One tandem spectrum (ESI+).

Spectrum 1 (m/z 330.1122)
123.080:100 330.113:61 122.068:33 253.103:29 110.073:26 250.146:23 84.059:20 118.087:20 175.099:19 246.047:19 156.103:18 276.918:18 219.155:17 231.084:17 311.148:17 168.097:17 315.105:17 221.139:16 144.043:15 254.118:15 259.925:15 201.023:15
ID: Mass differences fit HPO3 to 250.146. Low-mass fragments fit 123.080 C8H11O+, 118.087 C5H12NO2+. Retention time: 136 s.

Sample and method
Source: Homo sapiens
Instrument: maXis
Study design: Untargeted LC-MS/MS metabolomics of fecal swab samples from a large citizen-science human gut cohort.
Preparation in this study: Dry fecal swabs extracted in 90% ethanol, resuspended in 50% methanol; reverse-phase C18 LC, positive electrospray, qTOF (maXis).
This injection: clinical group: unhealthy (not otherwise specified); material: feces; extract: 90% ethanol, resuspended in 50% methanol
Title: AmericanGut3K dataset
Tags: Fecal
Repository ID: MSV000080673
